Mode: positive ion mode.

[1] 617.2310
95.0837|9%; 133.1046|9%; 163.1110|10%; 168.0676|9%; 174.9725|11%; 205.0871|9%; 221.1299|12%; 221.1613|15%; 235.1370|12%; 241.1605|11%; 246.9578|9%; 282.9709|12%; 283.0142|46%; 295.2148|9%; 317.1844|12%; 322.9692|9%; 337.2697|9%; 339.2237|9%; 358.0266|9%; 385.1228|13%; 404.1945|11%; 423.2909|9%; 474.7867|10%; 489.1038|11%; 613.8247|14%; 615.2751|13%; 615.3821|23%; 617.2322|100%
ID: Fragments with one fitting formula: 163.1110 C11H15O+. Elutes at 6.5 min.

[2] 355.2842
81.0691|35% = C6H9+; 83.0854|13% = C6H11+; 95.0849|24% = C7H11+; 97.0631|10%; 109.1000|33% = C8H13+; 119.0892|14%; 123.1164|27% = C9H15+; 131.0029|15%; 135.1126|16%; 137.1305|10%; 147.0305|16%; 147.1155|15%; 156.0345|27%; 158.9922|14%; 161.1311|19%; 163.1461|15%; 189.1680|11%; 191.1823|10%; 245.2258|91% = C18H29+; 246.2346|18% = C18H30+•; 263.2370|100% = C18H31O+ (loss of C3H8O3); 264.2375|17%; 278.1459|22%; 311.0598|10%; 337.2107|12%; 337.2740|77% = C21H37O3+ (loss of H2O); 338.2806|17%; 355.2826|23% = C21H39O4+ (precursor)
ID: Probably MG 18:2, C21H38O4, as [M+H]+. Confidence 0.89. Elutes at 6.6 min.

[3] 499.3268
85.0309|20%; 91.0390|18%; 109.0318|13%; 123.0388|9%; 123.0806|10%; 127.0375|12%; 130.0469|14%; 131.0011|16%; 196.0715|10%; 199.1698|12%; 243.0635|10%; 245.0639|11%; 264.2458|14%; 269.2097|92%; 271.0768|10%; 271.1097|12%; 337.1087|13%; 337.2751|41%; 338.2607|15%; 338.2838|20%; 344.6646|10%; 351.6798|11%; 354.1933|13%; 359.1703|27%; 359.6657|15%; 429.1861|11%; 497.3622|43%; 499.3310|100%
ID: Fragments with one fitting formula: 123.0806 C8H11O+, 91.0390 C3H7O3+. Elutes at 6.6 min.

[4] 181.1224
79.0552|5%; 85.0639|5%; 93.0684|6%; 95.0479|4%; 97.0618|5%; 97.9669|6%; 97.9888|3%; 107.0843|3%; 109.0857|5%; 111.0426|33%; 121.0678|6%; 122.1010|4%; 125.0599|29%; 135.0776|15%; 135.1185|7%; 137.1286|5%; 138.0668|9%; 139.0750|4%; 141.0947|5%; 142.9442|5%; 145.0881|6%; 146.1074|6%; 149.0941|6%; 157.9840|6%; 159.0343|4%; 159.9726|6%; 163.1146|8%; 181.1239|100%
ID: Losses from the precursor: C3H6 to 139.0750, C4H8 to 125.0599. Fragments with one fitting formula: 139.0750 C8H11O2+, 125.0599 C7H9O2+. Elutes at 6.7 min.

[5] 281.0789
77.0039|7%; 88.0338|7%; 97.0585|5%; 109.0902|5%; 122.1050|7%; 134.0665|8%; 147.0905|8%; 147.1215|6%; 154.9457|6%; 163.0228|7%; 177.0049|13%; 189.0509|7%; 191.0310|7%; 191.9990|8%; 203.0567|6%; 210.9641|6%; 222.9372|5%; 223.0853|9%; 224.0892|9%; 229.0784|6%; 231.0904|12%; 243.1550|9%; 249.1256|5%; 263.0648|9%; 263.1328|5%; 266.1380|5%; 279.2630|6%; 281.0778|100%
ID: Best ion formula, uncertain: C15H14NaO4+. This scan alone may not settle the call. Elutes at 6.7 min.

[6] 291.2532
85.1014|33% = C6H13+; 89.0594|80%; 90.0616|11%; 95.0502|5%; 99.1158|18% = C7H15+; 107.0673|8%; 133.0881|11%; 141.1659|8%; 142.1538|4%; 151.0969|100% = C6H15O4+; 152.0967|14%; 159.0764|4%; 165.0349|5%; 185.1930|6%; 191.0726|5%; 209.0937|5%; 223.1120|5%; 230.0793|4%; 241.0318|4%; 249.1505|13%; 251.0680|84%; 257.0662|6%; 259.0986|9%; 269.0739|8%; 276.0752|6%; 277.0652|5%; 282.1596|4%; 291.2491|5% = C16H35O4+ (precursor)
ID: C16H35O4+; most likely C16H34O4 as [M+H]+. No structure assigned. This scan alone may not settle the call. Confidence 0.80. Elutes at 6.7 min.
Chance of each structure for C16H34O4 [M+H]+: 2-[2-(2-decoxyethoxy)ethoxy]ethanol, CCCCCCCCCCOCCOCCOCCO (0.31) | 2-[2-[2-(3-methylnonoxy)ethoxy]ethoxy]ethanol, CCCCCCC(C)CCOCCOCCOCCO (0.03) | 2-[2-[2-(6-methylnonoxy)ethoxy]ethoxy]ethanol, CCCC(C)CCCCCOCCOCCOCCO (0.03) | other (0.63)

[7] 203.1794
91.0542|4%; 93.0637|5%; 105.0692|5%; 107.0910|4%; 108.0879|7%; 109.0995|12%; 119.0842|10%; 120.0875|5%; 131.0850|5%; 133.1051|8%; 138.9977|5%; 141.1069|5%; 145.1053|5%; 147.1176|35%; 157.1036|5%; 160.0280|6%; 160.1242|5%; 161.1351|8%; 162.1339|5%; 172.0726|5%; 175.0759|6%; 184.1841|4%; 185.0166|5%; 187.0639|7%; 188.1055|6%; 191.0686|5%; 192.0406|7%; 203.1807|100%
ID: Losses from the precursor: C4H8 to 147.1176. Fragments with one fitting formula: 131.0850 C10H11+, 105.0692 C8H9+, 91.0542 C7H7+. Elutes at 6.7 min.

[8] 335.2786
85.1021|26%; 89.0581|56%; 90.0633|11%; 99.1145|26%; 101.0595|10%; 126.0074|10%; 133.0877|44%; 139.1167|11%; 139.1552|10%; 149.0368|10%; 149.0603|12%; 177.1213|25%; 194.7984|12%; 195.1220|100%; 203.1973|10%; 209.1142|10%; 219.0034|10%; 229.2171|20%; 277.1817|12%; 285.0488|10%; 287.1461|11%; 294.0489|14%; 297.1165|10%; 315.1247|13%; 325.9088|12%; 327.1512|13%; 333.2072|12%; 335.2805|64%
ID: Composition C18H39O5+; not identified further. This scan alone may not settle the call. Some main peaks are unassigned, so the spectrum may be mixed. Elutes at 6.7 min.

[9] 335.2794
83.0834|7%; 85.1025|28%; 89.0583|62%; 90.0632|9%; 99.1179|11%; 107.0699|6% = C4H11O3+; 109.1002|6% = C8H13+; 127.0389|4%; 133.0863|29%; 141.1711|9%; 177.1119|10%; 185.1909|4%; 195.1228|100% = C8H19O5+; 195.1529|5%; 196.1178|6%; 236.9893|5%; 243.0674|4%; 259.0973|4%; 260.1002|4%; 261.1515|4%; 269.2053|9%; 287.1246|4%; 287.1640|4%; 335.2791|43% = C18H39O5+ (precursor)
ID: C18H39O5+; most likely C18H38O5 as [M+H]+. No structure assigned. This scan alone may not settle the call. Confidence 0.84. Elutes at 6.7 min.
Chance of each structure for C18H38O5 [M+H]+: 2-[2-[2-(2-decoxyethoxy)ethoxy]ethoxy]ethanol, CCCCCCCCCCOCCOCCOCCOCCO (0.31) | 2-[2-[2-[2-(3-methylnonoxy)ethoxy]ethoxy]ethoxy]ethanol, CCCCCCC(C)CCOCCOCCOCCOCCO (0.06) | 2-[2-[2-[2-(2-methylnonoxy)ethoxy]ethoxy]ethoxy]ethanol, CCCCCCCC(C)COCCOCCOCCOCCO (0.03) | other (0.60)

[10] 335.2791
81.0712|5%; 83.0851|6% = C6H11+; 85.1007|35% = C6H13+; 89.0591|70%; 96.0431|4%; 99.1178|10%; 100.1210|4%; 133.0847|33%; 141.1684|5%; 177.1120|29%; 195.0525|5%; 195.1220|100% = C8H19O5+; 196.1229|13%; 229.0861|5%; 291.2534|5% = C16H35O4+ (loss of C2H4O); 335.2797|52% = C18H39O5+ (precursor)
ID: [M+H]+ of C18H38O5; a weak lead is 2-[2-[2-(2-decoxyethoxy)ethoxy]ethoxy]ethanol, CCCCCCCCCCOCCOCCOCCOCCO or something close to it. Confidence 0.53. Elutes at 6.8 min.
Chance of each structure for C18H38O5 [M+H]+: 2-[2-[2-(2-decoxyethoxy)ethoxy]ethoxy]ethanol, CCCCCCCCCCOCCOCCOCCOCCO (0.53) | 2-[2-[2-[2-(3-methylnonoxy)ethoxy]ethoxy]ethoxy]ethanol, CCCCCCC(C)CCOCCOCCOCCOCCO (0.06) | 2-[2-[2-[2-(2-methylnonoxy)ethoxy]ethoxy]ethoxy]ethanol, CCCCCCCC(C)COCCOCCOCCOCCO (0.03) | other (0.38)

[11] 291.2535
83.0879|10%; 85.1005|73% = C6H13+; 89.0602|100%; 90.0616|9%; 97.0946|7%; 109.0629|8%; 113.0949|10% = C7H13O+; 123.0834|9%; 134.0889|6%; 139.0352|9%; 139.1142|6%; 141.1622|8%; 151.0994|48%; 155.0735|6%; 165.9706|8%; 185.0815|6%; 185.1860|13%; 219.0105|9%; 229.0470|6%; 230.0860|16%; 245.8849|7%; 251.0643|44%; 252.0684|23%; 261.1077|10%; 267.0343|7%; 270.0775|7%; 286.0171|6%; 291.2574|13%
ID: Best ion formula, uncertain: C16H35O4+. Confidence 0.61. Elutes at 6.8 min.
Chance of each structure for C16H34O4 [M+H]+: 2-[2-(2-decoxyethoxy)ethoxy]ethanol, CCCCCCCCCCOCCOCCOCCO (0.15) | other (0.85)

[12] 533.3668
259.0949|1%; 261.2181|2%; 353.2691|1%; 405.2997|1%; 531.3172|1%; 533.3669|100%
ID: Best ion formula, uncertain: C26H54NaO9+. Another ion of the same compound would help confirm this. Elutes at 6.9 min.

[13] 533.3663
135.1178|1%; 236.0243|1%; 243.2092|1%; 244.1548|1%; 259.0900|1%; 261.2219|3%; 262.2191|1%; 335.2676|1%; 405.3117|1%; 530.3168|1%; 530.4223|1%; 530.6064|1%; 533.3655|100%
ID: Best ion formula, uncertain: C26H54NaO9+. Another ion of the same compound would help confirm this. Elutes at 6.9 min.

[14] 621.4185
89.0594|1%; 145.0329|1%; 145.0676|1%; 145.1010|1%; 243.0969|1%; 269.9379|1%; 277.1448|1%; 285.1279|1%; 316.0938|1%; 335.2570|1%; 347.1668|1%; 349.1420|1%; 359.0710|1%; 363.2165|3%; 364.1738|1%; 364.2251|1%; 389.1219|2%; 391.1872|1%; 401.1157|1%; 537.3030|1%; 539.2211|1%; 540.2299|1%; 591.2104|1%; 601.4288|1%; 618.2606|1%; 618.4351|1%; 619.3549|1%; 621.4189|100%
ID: Fragments with one fitting formula: 145.1010 C11H13+, 89.0594 C4H9O2+. Commonly read as 89.0594 (polyethylene glycol unit), though other structures fit. Elutes at 6.9 min.

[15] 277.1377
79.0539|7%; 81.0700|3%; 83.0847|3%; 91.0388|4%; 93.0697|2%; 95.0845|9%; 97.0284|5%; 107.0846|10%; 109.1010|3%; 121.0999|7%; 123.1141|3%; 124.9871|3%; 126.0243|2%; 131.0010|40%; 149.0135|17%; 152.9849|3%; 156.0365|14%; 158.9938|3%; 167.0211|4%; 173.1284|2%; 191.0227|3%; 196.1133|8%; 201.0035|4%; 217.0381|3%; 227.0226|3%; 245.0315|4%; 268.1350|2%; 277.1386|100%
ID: Fragments with one fitting formula: 173.1284 C8H17N2O2+, 109.1010 C8H13+, 97.0284 C5H5O2+, 93.0697 C7H9+, 91.0388 C3H7O3+, 81.0700 C6H9+, 79.0539 C6H7+. Elutes at 6.9 min.

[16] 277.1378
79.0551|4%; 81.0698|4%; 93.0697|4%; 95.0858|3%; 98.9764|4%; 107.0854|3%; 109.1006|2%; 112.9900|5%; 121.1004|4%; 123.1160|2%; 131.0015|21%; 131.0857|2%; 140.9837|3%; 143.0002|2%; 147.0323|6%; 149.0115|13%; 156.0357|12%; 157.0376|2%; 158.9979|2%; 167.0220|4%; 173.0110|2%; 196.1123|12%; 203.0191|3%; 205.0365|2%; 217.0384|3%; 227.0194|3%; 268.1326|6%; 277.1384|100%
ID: Fragments with one fitting formula: 131.0857 C10H11+, 109.1006 C8H13+, 107.0854 C8H11+, 95.0858 C7H11+, 93.0697 C7H9+, 81.0698 C6H9+. Elutes at 6.9 min.

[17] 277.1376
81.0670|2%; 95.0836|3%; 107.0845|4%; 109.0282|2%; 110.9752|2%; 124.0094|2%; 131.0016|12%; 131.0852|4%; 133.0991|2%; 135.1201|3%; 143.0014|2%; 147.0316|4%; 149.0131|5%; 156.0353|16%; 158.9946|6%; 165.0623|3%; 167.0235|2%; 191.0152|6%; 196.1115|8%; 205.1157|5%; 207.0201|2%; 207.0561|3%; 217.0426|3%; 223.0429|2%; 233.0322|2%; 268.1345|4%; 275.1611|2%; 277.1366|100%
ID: Fragments with one fitting formula: 131.0852 C10H11+. Elutes at 7.0 min.

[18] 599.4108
89.0586|3%; 107.0866|4%; 119.0849|4% = C9H11+; 121.1016|6% = C9H13+; 133.0903|3%; 133.0998|4%; 135.0811|3% = C9H11O+; 145.1002|7% = C11H13+; 157.0985|5%; 159.1146|4%; 161.0961|5% = C11H13O+; 171.1169|4% = C13H15+; 177.1118|5%; 195.1138|3%; 197.1361|3%; 199.1488|3%; 207.1357|4%; 209.1530|3% = C13H21O2+; 221.1529|10% = C14H21O2+; 223.1468|5% = C17H19+; 233.1573|6%; 345.2420|7% = C22H33O3+; 364.2375|3%; 507.3458|26% = C33H47O4+ (loss of C7H8); 508.3464|7%; 538.3077|4%; 553.2648|5%; 599.4080|100% = C40H55O4+ (precursor)
ID: Best ion formula, uncertain: C40H55O4+. This scan alone may not settle the call. Confidence 0.79. Elutes at 7.0 min.

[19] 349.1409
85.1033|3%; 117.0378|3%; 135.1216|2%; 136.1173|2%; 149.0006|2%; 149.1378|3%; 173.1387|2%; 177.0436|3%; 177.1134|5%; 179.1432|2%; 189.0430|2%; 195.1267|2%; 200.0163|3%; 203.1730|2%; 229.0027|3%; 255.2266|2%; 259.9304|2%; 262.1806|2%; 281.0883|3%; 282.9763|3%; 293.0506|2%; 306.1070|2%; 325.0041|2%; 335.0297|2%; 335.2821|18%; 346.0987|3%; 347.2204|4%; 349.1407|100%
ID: Best ion formula, uncertain: C20H22NaO4+. This scan alone may not settle the call. Elutes at 7.0 min.

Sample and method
Sample origin: Citrus sinensis
Mass spectrometer: maXis 4G
Preparation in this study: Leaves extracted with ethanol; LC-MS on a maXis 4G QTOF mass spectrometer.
Material: leaf
Method: maXis 4G LC-MS
Extract: ethanol
Dataset: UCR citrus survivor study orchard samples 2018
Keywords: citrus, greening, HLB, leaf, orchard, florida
